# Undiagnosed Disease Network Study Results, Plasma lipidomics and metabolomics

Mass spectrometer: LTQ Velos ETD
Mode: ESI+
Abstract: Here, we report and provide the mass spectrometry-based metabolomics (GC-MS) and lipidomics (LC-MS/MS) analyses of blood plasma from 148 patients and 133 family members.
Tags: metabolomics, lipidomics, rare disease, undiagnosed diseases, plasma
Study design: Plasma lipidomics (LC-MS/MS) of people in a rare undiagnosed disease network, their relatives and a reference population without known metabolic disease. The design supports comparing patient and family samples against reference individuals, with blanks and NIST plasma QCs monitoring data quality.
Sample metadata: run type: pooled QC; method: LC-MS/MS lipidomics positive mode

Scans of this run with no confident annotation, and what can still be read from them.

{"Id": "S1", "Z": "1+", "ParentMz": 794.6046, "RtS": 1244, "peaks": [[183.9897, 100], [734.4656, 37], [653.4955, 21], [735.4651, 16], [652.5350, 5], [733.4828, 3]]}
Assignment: Tentative composition C46H85NO7P+. A better scan would help confirm this. Much of the strong signal is not assigned to this ion.

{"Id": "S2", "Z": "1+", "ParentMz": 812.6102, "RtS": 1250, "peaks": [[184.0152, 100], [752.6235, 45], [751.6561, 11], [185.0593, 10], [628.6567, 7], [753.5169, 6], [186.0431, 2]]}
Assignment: Tentative composition C44H88NNaO8P+. A better scan would help confirm this. Estimated probability 0.57.
Peak assignments: 185.0593: C12H9O2+

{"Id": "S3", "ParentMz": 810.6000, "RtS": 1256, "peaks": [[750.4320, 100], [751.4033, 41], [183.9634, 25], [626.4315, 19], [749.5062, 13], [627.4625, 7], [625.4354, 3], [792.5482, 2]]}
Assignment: Tentative composition C46H85NO8P+. Much of the strong signal is not assigned to this ion.

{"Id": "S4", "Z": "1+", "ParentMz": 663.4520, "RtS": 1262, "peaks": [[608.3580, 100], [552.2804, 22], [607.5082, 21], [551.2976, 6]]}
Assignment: Ion formula C42H64O4P+; adduct and structure open. A better scan would help confirm this. Much of the strong signal is not assigned to this ion.

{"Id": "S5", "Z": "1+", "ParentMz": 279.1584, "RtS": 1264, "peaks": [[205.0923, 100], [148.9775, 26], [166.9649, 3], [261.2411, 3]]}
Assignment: Tentative composition C16H23O4+. Much of the strong signal is not assigned to this ion.

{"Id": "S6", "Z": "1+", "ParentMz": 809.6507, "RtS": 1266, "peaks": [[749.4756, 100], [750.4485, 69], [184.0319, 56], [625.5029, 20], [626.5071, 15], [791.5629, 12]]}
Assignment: Tentative composition C47H90N2O6P+. A better scan would help confirm this. Much of the strong signal is not assigned to this ion.

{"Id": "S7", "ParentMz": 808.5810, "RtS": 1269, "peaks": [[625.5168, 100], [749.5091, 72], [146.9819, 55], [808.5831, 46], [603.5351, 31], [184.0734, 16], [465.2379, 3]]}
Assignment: Tentative composition C44H84NNaO8P+. Estimated probability 0.64.
Peak assignments: 808.5831: precursor; 749.5091: C41H75NaO8P+; 603.5351: C39H71O4+; 146.9819: C2H5NaO4P+

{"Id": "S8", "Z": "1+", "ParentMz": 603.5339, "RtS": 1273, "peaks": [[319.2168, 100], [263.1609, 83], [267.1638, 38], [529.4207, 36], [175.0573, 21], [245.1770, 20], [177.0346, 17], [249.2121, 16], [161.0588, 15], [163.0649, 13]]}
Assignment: Ion formula C39H71O4+; adduct and structure open. A better scan would help confirm this. Much of the strong signal is not assigned to this ion.

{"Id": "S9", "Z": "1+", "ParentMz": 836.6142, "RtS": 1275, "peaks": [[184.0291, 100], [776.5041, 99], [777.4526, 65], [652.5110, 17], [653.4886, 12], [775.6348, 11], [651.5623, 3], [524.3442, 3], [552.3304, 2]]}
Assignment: Tentative composition C48H87NO8P+. Much of the strong signal is not assigned to this ion.

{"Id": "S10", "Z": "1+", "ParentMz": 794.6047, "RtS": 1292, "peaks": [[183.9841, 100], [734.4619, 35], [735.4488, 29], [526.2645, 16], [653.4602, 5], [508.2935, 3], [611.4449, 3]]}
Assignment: Tentative composition C46H85NO7P+. A better scan would help confirm this. Much of the strong signal is not assigned to this ion.

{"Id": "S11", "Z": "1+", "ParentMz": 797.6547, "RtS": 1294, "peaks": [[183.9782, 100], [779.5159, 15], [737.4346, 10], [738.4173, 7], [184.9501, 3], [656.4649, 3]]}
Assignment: Tentative composition C46H90N2O6P+. A better scan would help confirm this.

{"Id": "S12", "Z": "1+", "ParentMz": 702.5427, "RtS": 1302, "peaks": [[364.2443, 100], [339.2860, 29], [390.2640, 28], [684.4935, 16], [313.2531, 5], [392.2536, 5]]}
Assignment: Ion formula C39H77NO7P+; adduct and structure open. A better scan would help confirm this.

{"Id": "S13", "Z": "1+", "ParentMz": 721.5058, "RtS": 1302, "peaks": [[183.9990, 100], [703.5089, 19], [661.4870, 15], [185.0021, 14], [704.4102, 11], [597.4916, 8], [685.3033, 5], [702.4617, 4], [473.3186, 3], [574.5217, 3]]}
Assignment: Tentative composition C38H73O12+. A better scan would help confirm this.

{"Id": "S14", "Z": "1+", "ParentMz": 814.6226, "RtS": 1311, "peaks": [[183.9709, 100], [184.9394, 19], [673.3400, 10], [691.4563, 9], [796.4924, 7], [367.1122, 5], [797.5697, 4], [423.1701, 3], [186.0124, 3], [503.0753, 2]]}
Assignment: Tentative composition C46H87NO8P+. The selected precursor is its M+2 isotope peak.

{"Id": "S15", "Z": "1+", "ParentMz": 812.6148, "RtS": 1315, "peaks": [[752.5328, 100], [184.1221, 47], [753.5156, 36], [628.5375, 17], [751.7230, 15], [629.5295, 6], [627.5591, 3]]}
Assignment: Tentative composition C46H87NO8P+.

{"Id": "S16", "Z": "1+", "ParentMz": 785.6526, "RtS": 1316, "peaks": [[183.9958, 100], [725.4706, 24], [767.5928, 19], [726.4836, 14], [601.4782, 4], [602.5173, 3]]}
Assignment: Ion formula C45H90N2O6P+; adduct and structure open. A better scan would help confirm this.

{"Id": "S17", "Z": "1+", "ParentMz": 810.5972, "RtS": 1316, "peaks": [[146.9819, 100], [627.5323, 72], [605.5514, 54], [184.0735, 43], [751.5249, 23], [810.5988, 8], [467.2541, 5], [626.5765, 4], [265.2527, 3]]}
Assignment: Ion formula C44H86NNaO8P+; adduct and structure open. A better scan would help confirm this. Estimated probability 0.92.
Peak assignments: 810.5988: precursor; 751.5249: C41H77NaO8P+; 605.5514: C39H73O4+; 467.2541: C23H41NaO6P+; 146.9819: C2H5NaO4P+

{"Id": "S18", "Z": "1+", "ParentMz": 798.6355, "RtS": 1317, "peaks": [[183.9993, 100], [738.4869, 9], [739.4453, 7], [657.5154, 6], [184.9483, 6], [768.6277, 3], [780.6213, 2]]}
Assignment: Tentative composition C46H89NO7P+. A better scan would help confirm this.

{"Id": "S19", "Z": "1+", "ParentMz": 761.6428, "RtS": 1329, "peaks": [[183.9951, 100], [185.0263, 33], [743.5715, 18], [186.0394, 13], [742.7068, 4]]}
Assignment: Tentative composition C43H88N2O6P+. The selected precursor is its M+2 isotope peak.

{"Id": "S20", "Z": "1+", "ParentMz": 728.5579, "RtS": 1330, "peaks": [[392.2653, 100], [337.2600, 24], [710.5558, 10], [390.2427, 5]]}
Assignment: Ion formula C41H79NO7P+; adduct and structure open. A better scan would help confirm this.

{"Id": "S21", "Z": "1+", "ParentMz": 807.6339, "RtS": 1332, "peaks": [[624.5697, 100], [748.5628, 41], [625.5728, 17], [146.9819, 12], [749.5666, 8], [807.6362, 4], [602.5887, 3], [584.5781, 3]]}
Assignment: Tentatively the lipid SM 40:2;O2 (C45H89N2O6P, [M+Na]+). Estimated probability 0.50.
Peak assignments: 807.6362: precursor; 748.5628: C42H80NNaO6P+; 146.9819: C2H5NaO4P+

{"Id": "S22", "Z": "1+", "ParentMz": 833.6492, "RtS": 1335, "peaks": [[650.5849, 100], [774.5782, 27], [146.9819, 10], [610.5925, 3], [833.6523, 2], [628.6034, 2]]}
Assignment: Probably SM 42:3;O2, C47H91N2O6P, as [M+Na]+. Estimated probability 0.82.
Peak assignments: 833.6523: precursor; 774.5782: C44H82NNaO6P+; 146.9819: C2H5NaO4P+

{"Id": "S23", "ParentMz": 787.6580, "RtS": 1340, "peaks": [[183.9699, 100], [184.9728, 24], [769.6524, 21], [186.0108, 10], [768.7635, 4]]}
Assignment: Tentative composition C45H90N2O6P+. The selected precursor is its M+2 isotope peak.

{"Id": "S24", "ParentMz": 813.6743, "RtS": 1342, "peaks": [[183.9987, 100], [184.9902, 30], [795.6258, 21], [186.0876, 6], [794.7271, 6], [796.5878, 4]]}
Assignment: Tentative composition C47H92N2O6P+. The selected precursor is its M+2 isotope peak.

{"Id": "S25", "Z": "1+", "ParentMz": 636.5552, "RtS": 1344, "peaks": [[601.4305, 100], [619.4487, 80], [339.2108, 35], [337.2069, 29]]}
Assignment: Tentative composition C39H74NO5+. A better scan would help confirm this. Much of the strong signal is not assigned to this ion.

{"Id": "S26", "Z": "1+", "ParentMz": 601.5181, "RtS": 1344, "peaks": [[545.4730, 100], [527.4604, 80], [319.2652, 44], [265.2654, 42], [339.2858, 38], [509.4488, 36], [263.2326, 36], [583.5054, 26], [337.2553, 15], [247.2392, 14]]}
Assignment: Tentative composition C39H69O4+.

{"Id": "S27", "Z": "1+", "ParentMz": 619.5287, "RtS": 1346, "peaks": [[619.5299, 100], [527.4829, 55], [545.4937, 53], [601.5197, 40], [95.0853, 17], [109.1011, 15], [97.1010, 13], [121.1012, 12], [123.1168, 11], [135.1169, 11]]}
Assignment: C39H71O5+; most likely C39H70O5 as [M+H]+. No structure assigned. Estimated probability 0.85.
Peak assignments: 619.5299: precursor; 601.5197: C39H69O4+; 545.4937: C36H65O3+; 527.4829: C36H63O2+; 135.1169: C10H15+; 123.1168: C9H15+; 121.1012: C9H13+; 109.1011: C8H13+; 97.1010: C7H13+; 95.0853: C7H11+

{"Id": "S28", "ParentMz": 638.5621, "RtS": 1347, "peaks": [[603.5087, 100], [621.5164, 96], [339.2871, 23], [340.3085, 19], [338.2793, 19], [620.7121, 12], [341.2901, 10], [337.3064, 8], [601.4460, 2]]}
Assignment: Tentative composition C39H74NO5+. The selected precursor is its M+2 isotope peak.

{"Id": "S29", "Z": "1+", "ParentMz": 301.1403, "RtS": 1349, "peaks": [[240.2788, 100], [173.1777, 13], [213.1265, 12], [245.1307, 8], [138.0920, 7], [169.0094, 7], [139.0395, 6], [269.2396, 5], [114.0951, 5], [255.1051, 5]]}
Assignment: Ion formula C16H22NaO4+; adduct and structure open. Another ion of the same compound would help confirm this.

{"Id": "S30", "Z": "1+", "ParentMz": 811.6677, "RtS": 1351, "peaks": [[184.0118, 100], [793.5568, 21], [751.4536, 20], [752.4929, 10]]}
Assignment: Tentative composition C47H92N2O6P+. A better scan would help confirm this.

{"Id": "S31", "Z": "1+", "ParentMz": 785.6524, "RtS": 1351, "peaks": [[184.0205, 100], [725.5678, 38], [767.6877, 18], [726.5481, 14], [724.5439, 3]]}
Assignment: Tentative composition C45H90N2O6P+. A better scan would help confirm this. Much of the strong signal is not assigned to this ion.

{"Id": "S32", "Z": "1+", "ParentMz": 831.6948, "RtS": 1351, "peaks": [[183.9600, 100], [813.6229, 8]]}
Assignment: Tentative composition C47H96N2O7P+. A better scan would help confirm this.

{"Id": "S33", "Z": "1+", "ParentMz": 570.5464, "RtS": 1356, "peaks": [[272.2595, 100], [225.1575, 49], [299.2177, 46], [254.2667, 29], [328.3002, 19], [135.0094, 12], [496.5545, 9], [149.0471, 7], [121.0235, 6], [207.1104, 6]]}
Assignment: Tentative composition C35H72NO4+. A better scan would help confirm this.

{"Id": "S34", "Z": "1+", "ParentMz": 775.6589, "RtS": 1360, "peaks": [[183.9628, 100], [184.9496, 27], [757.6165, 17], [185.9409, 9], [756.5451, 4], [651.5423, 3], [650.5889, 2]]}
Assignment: Tentative composition C44H90N2O6P+. The selected precursor is its M+2 isotope peak.
